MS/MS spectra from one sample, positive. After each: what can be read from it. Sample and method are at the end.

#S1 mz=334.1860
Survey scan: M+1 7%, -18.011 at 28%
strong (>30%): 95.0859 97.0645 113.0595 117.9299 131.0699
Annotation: C15H28NO7+; most likely C15H24O7 as [M+NH4]+. No structure assigned. A better scan would help confirm this. RT 9.9 min. Collision energy 30.
Peak formulas, by exact mass: m/z 95.0859 C7H11+; m/z 97.0645 C6H9O+; m/z 113.0595 C6H9O2+; m/z 131.0699 C6H11O3+

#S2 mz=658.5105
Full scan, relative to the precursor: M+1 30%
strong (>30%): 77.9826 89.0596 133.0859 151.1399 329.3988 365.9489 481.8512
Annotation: Best ion formula, uncertain: C33H72NO11+. A better scan would help confirm this. RT 9.8 min. Collision energy 30.
Structure candidates for C33H68O11 [M+NH4]+, most likely first: C13-Alcohol-10-ethoxylate, CCCCCCCCCCCCCOCCOCCOCCOCCOCCOCCOCCOCCOCCOCCO: 11%; none of these: 89%
Peak formulas, by exact mass: m/z 89.0596 C4H9O2+; m/z 133.0859 C6H13O3+

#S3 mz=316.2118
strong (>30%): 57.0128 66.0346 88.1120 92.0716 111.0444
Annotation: Best ion formula, uncertain: C16H30NO5+. A better scan would help confirm this. The spectrum may be mixed. RT 9.8 min. Collision energy 30.
Peak formulas, by exact mass: m/z 66.0346 C4H4N+; m/z 88.1120 C5H14N+; m/z 111.0444 C6H7O2+

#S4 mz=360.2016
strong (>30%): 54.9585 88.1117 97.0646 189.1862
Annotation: Best ion formula, uncertain: C17H30NO7+. This ion alone may not settle the call. The spectrum may be mixed. RT 9.8 min. Collision energy 30.
Peak formulas, by exact mass: m/z 88.1117 C5H14N+; m/z 97.0646 C6H9O+

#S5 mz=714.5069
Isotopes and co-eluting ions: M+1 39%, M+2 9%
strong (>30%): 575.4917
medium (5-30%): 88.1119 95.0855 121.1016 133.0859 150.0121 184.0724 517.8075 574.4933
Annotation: Ion formula C39H73NO8P+; adduct and structure open. Likely class: Glycerophospholipids. A better scan would help confirm this. RT 9.8 min. Collision energy 30.
Peak formulas, by exact mass: m/z 88.1119 C5H14N+; m/z 95.0855 C7H11+; m/z 121.1016 C9H13+; m/z 184.0724 C5H15NO4P+; m/z 574.4933 C33H69NO4P+

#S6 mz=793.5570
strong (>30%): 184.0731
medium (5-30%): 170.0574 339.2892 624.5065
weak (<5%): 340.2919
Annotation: [M+H]+ of C45H78NO8P; a weak lead is PE-NMe2(18:2(9Z,12Z)/20:4(8Z,11Z,14Z,17Z)), CCC=CCC=CCC=CCC=CCCCCCCC(=O)OC(COC(=O)CCCCCCCC=CCC=CCCCCC)COP(=O)(O)OCCN(C)C or something close to it. Likely class: Glycerophospholipids. The selected precursor is its M+1 isotope peak. RT 9.9 min. Collision energy 30.

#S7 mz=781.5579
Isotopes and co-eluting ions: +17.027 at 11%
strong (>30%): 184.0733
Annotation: Likely the lipid PC 36:5 (C44H78NO8P, [M+H]+). The selected precursor is its M+1 isotope peak. RT 9.9 min. Collision energy 30.

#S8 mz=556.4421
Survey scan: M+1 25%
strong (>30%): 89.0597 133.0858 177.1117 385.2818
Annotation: [M+NH4]+ of C28H58O9; a weak lead is Octaethylene glycol monododecyl ether, CCCCCCCCCCCCOCCOCCOCCOCCOCCOCCOCCOCCO or something close to it. RT 9.8 min. Collision energy 30.
Structure candidates for C28H58O9 [M+NH4]+, most likely first: Octaethylene glycol monododecyl ether, CCCCCCCCCCCCOCCOCCOCCOCCOCCOCCOCCOCCO: 33%; CCCCCCOCCOCCOCCOCCOCCOCCOCCOCCOCCCCCC: 3%; none of these: 64%
Peak formulas, by exact mass: m/z 89.0597 C4H9O2+; m/z 133.0858 C6H13O3+; m/z 177.1117 C8H17O4+

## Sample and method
Sample origin: Caenorhabditis elegans
Acquired on: Thermo Orbitrap ID-X Tribrid
Run details: method: positive mode lipidomics, C18; material: whole worms (day 1 adults); medium: NGM plates with OP50, 51 mM NaCl; genotype: osm-8(dr170) ptr-23(dr180) double mutant; time: day 1 adult; chromatography: Reversed phase; Thermo Accucore Vanquish C18+ UHPLC (100 x 2.1mm, 1.5um)
Study: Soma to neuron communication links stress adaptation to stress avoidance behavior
